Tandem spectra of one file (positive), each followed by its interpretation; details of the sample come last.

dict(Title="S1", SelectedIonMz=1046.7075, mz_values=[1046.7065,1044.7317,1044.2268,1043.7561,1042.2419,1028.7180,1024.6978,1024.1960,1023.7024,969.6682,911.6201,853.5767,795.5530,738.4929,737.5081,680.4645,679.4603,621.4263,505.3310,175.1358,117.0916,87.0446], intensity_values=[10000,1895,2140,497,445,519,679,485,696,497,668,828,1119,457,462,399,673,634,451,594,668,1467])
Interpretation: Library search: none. No formula scored well. Small ions: 117.0916 C6H13O2+, 87.0446 C4H7O2+. Observed at 10.5 min.

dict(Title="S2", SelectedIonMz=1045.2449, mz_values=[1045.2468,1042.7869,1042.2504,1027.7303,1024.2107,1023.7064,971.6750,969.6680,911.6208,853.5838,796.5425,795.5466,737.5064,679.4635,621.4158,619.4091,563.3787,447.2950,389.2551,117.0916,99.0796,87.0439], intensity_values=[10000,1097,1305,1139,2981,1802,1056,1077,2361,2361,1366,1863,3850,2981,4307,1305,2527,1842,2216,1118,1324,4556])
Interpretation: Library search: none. No formula scored well. Small ions: 117.0916 C6H13O2+, 87.0439 C4H7O2+. Observed at 10.5 min.

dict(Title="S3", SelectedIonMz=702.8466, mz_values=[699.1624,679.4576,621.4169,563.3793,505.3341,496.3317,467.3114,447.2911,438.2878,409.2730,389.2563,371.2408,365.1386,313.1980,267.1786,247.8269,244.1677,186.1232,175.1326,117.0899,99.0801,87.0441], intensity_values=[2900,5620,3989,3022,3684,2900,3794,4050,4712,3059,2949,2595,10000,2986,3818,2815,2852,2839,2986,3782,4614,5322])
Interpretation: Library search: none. No formula scored well. Small ions: 87.0441 C4H7O2+. Observed at 10.5 min.

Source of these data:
Species: Homo sapiens
Acquired on: maXis
Preparation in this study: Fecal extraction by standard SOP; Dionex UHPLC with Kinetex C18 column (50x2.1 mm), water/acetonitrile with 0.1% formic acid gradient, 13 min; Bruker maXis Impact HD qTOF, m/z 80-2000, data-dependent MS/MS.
This injection: material: feces
Study: Danone fermentation study
MassIVE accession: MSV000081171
